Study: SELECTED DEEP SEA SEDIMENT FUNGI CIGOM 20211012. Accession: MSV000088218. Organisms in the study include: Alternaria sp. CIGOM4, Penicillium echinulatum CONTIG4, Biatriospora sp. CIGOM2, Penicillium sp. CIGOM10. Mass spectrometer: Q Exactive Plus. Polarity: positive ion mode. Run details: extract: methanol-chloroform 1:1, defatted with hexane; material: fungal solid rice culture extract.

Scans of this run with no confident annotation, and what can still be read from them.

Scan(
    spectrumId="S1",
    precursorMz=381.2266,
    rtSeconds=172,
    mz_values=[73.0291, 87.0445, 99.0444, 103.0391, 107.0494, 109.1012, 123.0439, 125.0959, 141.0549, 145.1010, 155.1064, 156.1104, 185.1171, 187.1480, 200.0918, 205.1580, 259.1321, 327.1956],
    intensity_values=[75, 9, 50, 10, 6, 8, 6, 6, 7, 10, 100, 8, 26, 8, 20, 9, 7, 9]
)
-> Ion C21H33O6+, likely [M+H]+ of C21H32O6; structure open.
Peaks:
  327.1956: C21H27O3+ loss of 3 H2O
  187.1480: C14H19+
  185.1171: C10H17O3+
  155.1064: C9H15O2+
  145.1010: C11H13+
  141.0549: C7H9O3+
  125.0959: C8H13O+
  123.0439: C7H7O2+
  109.1012: C8H13+
  107.0494: C7H7O+
  103.0391: C4H7O3+
  99.0444: C5H7O2+
  87.0445: C4H7O2+
  73.0291: C3H5O2+

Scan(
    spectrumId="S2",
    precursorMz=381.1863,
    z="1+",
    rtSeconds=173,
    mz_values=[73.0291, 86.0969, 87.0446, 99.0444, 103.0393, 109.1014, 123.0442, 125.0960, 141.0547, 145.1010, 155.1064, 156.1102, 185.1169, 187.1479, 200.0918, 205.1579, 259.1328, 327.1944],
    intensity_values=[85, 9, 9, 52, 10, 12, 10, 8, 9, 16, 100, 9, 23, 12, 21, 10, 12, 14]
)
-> Small ions: 141.0547 C7H9O3+, 125.0960 C8H13O+, 123.0442 C7H7O2+, 109.1014 C8H13+, 103.0393 C4H7O3+, 99.0444 C5H7O2+, 87.0446 C4H7O2+, 86.0969 C5H12N+.

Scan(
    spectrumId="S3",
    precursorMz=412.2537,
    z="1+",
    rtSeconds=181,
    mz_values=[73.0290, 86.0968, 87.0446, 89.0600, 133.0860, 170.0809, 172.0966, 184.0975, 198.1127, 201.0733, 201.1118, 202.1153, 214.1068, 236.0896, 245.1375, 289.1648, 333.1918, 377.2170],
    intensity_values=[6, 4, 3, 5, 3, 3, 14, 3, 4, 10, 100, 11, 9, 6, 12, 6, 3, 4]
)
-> Ion C18H38NO9+, likely [M+NH4]+ of C18H34O9; structure open.
Peaks:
  377.2170: C18H33O8+ loss of H2O + NH3
  214.1068: C10H16NO4+
  201.1118: C10H17O4+
  198.1127: C10H16NO3+
  172.0966: C8H14NO3+
  89.0600: C4H9O2+
  73.0290: C3H5O2+
Candidates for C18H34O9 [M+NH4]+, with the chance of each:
  O=C(O)CCCCCCC(=O)OCCOCCOCCOCCOCCO (in silico): 0.20
  other: 0.80

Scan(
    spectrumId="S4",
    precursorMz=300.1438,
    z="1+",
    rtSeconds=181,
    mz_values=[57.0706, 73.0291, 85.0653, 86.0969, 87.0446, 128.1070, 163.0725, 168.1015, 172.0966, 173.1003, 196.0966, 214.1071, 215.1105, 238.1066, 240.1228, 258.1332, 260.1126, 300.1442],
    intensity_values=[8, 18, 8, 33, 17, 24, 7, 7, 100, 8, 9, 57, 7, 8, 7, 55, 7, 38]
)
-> Tentative composition C14H22NO6+.
Peaks:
  300.1442: C14H22NO6+ precursor
  260.1126: C11H18NO6+ loss of C3H4
  258.1332: C12H20NO5+ loss of C2H2O
  240.1228: C12H18NO4+ loss of C2H4O2
  214.1071: C10H16NO4+ loss of C4H6O2
  196.0966: C10H14NO3+
  172.0966: C8H14NO3+
  168.1015: C9H14NO2+
  128.1070: C7H14NO+
  87.0446: C4H7O2+
  86.0969: C5H12N+
  85.0653: C5H9O+
  73.0291: C3H5O2+
  57.0706: C4H9+

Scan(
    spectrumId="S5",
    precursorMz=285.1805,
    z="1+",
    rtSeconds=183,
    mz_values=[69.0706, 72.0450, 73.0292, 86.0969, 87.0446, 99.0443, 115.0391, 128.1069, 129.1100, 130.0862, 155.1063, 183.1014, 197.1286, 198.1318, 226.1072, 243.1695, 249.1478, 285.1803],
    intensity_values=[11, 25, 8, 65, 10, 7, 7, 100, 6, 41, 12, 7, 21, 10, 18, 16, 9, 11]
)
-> Ion C14H25N2O4+, likely [M+H]+ of C14H24N2O4; structure open. A better scan would help confirm this.
Peaks:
  285.1803: C14H25N2O4+ precursor
  226.1072: C11H16NO4+ loss of C3H9N
  197.1286: C10H17N2O2+ loss of C4H8O2
  183.1014: C10H15O3+
  155.1063: C9H15O2+
  130.0862: C6H12NO2+
  128.1069: C7H14NO+
  115.0391: C5H7O3+
  99.0443: C5H7O2+
  87.0446: C4H7O2+
  86.0969: C5H12N+
  73.0292: C3H5O2+
  72.0450: C3H6NO+
  69.0706: C5H9+
Candidates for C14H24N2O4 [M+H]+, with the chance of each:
  CCOC(=O)C1CCCN1C(=O)C(NC(C)=O)C(C)C: 0.44
  other: 0.56

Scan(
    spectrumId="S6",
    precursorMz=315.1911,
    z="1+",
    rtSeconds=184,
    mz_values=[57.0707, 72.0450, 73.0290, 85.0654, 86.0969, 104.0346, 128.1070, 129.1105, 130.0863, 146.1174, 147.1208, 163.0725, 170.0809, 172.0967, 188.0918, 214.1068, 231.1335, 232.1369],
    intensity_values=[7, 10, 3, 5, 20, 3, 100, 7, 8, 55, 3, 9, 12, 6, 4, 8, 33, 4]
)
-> Tentative composition C15H27N2O5+.
Peaks:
  231.1335: C10H19N2O4+ loss of C5H8O
  188.0918: C8H14NO4+
  172.0967: C8H14NO3+
  170.0809: C8H12NO3+
  163.0725: C5H11N2O4+
  146.1174: C7H16NO2+
  130.0863: C6H12NO2+
  128.1070: C7H14NO+
  86.0969: C5H12N+
  85.0654: C5H9O+
  72.0450: C3H6NO+
  57.0707: C4H9+

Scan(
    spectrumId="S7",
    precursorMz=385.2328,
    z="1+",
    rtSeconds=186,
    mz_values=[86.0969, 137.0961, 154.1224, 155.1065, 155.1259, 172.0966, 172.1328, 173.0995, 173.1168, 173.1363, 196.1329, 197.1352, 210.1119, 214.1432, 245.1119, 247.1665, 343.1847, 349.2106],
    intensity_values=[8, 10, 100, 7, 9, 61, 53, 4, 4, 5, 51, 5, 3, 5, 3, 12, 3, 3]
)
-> Tentative composition C19H33N2O6+.
Peaks:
  247.1665: C11H23N2O4+
  214.1432: C11H20NO3+
  196.1329: C11H18NO2+
  172.1328: C9H18NO2+
  172.0966: C8H14NO3+
  155.1065: C9H15O2+
  154.1224: C9H16NO+
  137.0961: C9H13O+
  86.0969: C5H12N+

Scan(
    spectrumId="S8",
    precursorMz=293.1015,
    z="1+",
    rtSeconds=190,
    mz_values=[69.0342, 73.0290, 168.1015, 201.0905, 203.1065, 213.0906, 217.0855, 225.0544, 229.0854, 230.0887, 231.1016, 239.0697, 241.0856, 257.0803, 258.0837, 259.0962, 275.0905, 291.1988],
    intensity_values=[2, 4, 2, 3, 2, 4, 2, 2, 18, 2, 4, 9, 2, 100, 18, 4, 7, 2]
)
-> [M+H]+ of C15H16O6: Altenuene, COc1cc(O)c2c(c1)C1=CC(O)C(O)CC1(C)OC2=O.

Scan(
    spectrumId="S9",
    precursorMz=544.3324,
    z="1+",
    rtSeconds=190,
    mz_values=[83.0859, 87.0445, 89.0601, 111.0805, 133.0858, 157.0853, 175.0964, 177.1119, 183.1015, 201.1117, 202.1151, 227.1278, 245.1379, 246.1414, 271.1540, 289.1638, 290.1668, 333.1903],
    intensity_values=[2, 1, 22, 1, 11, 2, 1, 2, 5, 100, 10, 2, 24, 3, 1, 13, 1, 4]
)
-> [M+NH4]+ of C24H46O12; best candidate, uncertain: O=C(CCCCCCC(=O)OCCOCCOCCOCCO)OCCOCCOCCOCCO.
Peaks:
  245.1379: C12H21O5+
  201.1117: C10H17O4+
  183.1015: C10H15O3+
  133.0858: C6H13O3+
  89.0601: C4H9O2+
Candidates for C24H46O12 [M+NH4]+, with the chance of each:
  O=C(CCCCCCC(=O)OCCOCCOCCOCCO)OCCOCCOCCOCCO: 0.61
  other: 0.39

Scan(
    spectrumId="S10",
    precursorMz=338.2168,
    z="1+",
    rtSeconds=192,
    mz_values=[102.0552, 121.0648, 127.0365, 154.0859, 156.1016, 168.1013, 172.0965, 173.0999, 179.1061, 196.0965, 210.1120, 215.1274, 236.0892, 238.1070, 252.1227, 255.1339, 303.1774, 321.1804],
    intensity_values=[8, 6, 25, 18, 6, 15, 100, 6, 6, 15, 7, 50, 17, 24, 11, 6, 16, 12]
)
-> Composition C15H32NO7+; not identified further. A better scan would help confirm this.

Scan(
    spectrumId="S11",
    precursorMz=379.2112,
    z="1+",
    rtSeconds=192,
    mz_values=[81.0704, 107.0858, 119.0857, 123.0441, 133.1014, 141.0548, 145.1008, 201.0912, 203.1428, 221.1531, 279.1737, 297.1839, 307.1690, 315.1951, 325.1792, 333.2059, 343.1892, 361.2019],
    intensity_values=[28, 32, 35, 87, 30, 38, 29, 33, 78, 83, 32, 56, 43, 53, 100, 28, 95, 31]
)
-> Losses from the precursor: H2O to 361.2019, CH2O2 to 333.2059, CH2O2 + H2O to 315.1951. Small ions: 141.0548 C7H9O3+, 133.1014 C10H13+, 123.0441 C7H7O2+, 119.0857 C9H11+, 107.0858 C8H11+, 81.0704 C6H9+.

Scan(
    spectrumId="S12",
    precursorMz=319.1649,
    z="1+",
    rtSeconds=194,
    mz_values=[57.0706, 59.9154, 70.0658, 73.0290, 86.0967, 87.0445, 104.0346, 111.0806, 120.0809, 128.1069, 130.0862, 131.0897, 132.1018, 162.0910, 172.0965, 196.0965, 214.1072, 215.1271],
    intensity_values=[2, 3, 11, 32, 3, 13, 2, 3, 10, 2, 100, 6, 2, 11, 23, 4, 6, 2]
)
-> Ion C17H23N2O4+, likely [M+H]+ of C17H22N2O4; structure open. Likely class: Carboxylic acids and derivatives.
Peaks:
  214.1072: C10H16NO4+
  196.0965: C10H14NO3+
  172.0965: C8H14NO3+
  162.0910: C10H12NO+
  130.0862: C6H12NO2+
  120.0809: C8H10N+
  87.0445: C4H7O2+
  73.0290: C3H5O2+
  70.0658: C4H8N+

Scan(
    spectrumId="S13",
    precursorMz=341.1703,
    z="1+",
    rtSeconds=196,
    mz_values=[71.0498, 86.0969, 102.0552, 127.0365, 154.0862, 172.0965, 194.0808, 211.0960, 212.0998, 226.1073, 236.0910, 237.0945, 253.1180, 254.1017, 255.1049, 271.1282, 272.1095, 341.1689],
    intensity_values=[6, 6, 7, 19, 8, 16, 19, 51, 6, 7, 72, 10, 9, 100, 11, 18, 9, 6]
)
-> Tentative composition C16H25N2O6+.

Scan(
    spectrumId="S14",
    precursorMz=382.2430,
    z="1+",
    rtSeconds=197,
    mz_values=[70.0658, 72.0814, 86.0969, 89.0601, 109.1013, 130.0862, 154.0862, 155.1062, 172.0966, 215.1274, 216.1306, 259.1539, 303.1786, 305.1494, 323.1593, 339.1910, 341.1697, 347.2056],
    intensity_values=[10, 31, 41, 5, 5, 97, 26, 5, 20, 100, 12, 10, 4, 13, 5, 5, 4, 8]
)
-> Composition C17H36NO8+; not identified further. A better scan would help confirm this.
Peaks:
  172.0966: C8H14NO3+
  155.1062: C9H15O2+
  154.0862: C8H12NO2+
  109.1013: C8H13+
  89.0601: C4H9O2+

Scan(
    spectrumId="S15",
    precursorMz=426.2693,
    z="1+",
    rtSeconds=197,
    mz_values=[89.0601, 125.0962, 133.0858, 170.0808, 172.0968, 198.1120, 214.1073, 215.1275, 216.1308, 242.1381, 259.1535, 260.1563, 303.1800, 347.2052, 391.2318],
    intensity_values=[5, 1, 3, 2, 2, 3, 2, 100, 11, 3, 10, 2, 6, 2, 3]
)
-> Ion C19H40NO9+, likely [M+NH4]+ of C19H36O9; structure open.
Peaks:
  215.1275: C11H19O4+
  89.0601: C4H9O2+
Candidates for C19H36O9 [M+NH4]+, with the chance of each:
  O=C(O)CCCCCCCC(=O)OCCOCCOCCOCCOCCO (in silico): 0.16
  other: 0.84

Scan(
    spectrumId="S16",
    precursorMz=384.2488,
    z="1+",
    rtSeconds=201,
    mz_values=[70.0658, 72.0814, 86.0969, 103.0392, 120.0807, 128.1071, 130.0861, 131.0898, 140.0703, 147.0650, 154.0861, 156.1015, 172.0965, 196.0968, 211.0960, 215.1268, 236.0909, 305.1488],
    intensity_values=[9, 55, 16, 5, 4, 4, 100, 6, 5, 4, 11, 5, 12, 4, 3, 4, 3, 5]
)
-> Ion C19H34N3O5+, likely [M+H]+ of C19H33N3O5; structure open.
Peaks:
  172.0965: C8H14NO3+
  156.1015: C8H14NO2+
  154.0861: C8H12NO2+
  140.0703: C7H10NO2+
  130.0861: C6H12NO2+
  128.1071: C7H14NO+
  120.0807: C8H10N+
  103.0392: C4H7O3+
  86.0969: C5H12N+
  72.0814: C4H10N+
  70.0658: C4H8N+

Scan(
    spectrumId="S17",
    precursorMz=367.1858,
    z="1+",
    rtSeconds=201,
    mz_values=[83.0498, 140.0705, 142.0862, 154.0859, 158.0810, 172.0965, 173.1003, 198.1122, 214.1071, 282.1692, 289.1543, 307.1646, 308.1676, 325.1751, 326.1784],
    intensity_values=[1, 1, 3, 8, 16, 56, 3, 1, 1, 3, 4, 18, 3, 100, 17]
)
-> Tentative composition C18H27N2O6+.

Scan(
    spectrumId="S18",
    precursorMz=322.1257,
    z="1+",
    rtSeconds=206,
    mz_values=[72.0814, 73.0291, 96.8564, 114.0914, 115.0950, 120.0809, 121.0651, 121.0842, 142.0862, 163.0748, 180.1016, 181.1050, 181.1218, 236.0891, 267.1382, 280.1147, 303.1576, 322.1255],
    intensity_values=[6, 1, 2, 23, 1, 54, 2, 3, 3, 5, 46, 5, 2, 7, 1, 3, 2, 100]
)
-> Tentative composition C14H21NNaO6+. Another ion of the same compound would help confirm this.
Peaks:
  322.1255: C14H21NNaO6+ precursor
  236.0891: C10H15NNaO4+ loss of C4H6O2
  181.1218: C11H17O2+
  180.1016: C10H14NO2+
  163.0748: C10H11O2+
  142.0862: C7H12NO2+
  121.0651: C8H9O+
  120.0809: C8H10N+
  114.0914: C6H12NO+
  72.0814: C4H10N+

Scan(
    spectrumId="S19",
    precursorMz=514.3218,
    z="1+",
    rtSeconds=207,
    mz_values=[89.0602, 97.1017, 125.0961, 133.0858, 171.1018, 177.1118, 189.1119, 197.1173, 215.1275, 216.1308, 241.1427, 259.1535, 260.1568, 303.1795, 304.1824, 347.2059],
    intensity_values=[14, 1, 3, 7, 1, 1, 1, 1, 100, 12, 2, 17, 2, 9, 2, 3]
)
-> Ion C23H48NO11+, likely [M+NH4]+ of C23H44O11; structure open.
Peaks:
  215.1275: C11H19O4+
  133.0858: C6H13O3+
  89.0602: C4H9O2+
Candidates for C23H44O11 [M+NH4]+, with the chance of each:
  O=C(O)CCCCCCCC(=O)OCCOCCOCCOCCOCCOCCOCCO (in silico): 0.15
  O=C(CCCCCCCC(=O)OCCOCCOCCOCCO)OCCOCCOCCO (in silico): 0.07
  other: 0.78

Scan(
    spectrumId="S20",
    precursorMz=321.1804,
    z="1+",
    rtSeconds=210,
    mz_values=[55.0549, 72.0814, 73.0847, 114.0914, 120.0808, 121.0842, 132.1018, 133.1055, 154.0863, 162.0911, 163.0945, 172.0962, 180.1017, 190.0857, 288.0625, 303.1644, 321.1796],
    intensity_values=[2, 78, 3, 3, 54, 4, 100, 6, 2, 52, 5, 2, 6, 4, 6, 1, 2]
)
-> Tentatively COC(=O)C(NC(=O)C(Cc1ccccc1)NC(C)=O)C(C)C or a related isomer (C17H24N2O4, [M+H]+).
Peaks:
  321.1796: C17H25N2O4+ precursor
  180.1017: C10H14NO2+
  162.0911: C10H12NO+
  132.1018: C6H14NO2+
  120.0808: C8H10N+
  72.0814: C4H10N+
Candidates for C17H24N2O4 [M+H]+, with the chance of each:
  COC(=O)C(NC(=O)C(Cc1ccccc1)NC(C)=O)C(C)C: 0.57
  other: 0.43

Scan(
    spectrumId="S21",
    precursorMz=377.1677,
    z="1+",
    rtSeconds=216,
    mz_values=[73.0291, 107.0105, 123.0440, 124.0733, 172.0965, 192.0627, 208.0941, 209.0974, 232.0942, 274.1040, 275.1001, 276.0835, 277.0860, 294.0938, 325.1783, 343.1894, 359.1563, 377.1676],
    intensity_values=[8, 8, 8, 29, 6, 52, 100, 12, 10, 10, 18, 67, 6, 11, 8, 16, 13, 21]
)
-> Ion C17H26N2NaO6+, likely [M+Na]+ of C17H26N2O6; structure open.
Peaks:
  377.1676: C17H26N2NaO6+ precursor
  275.1001: C12H16N2NaO4+
  232.0942: C11H15NNaO3+
  208.0941: C9H15NNaO3+
  192.0627: C8H11NNaO3+
  172.0965: C8H14NO3+
  124.0733: C5H11NNaO+
  123.0440: C7H7O2+
  107.0105: C4H4NaO2+
  73.0291: C3H5O2+

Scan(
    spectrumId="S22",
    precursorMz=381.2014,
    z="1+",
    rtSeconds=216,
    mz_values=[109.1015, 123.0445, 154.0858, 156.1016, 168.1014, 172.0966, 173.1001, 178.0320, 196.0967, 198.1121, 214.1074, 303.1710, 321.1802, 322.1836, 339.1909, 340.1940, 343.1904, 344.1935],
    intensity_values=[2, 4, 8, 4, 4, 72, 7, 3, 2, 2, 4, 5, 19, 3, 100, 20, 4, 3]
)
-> Tentative composition C19H29N2O6+.

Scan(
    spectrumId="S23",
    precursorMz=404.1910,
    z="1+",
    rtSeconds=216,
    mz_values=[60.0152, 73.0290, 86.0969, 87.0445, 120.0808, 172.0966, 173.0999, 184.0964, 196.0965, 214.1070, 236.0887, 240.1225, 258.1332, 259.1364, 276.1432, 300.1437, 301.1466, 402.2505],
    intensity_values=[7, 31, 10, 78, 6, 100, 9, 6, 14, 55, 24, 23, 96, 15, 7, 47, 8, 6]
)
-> Losses from the precursor: C6H10O4 to 258.1332. Small ions: 120.0808 C8H10N+, 87.0445 C4H7O2+, 86.0969 C5H12N+.

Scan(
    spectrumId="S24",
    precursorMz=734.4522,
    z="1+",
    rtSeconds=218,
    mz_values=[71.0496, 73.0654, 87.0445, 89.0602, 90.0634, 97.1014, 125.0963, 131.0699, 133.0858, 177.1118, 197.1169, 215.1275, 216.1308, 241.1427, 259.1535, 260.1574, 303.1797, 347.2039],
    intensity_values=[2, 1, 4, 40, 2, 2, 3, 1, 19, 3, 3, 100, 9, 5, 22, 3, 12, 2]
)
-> Ion C33H68NO16+, likely [M+NH4]+ of C33H64O16; structure open.
Peaks:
  259.1535: C13H23O5+
  215.1275: C11H19O4+
  133.0858: C6H13O3+
  89.0602: C4H9O2+

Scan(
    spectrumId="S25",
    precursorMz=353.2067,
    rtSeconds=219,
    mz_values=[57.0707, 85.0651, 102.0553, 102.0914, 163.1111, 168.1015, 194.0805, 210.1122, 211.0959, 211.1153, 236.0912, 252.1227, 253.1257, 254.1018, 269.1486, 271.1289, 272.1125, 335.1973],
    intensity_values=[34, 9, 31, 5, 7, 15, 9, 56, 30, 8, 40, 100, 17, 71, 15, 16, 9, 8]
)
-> Tentative composition C18H29N2O5+.
Peaks:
  335.1973: C18H27N2O4+ loss of H2O
  271.1289: C12H19N2O5+ loss of C6H10
  254.1018: C12H16NO5+ loss of C6H13N
  252.1227: C13H18NO4+
  236.0912: C12H14NO4+
  211.0959: C11H15O4+
  210.1122: C11H16NO3+
  168.1015: C9H14NO2+
  102.0914: C5H12NO+
  102.0553: C4H8NO2+
  85.0651: C5H9O+
  57.0707: C4H9+
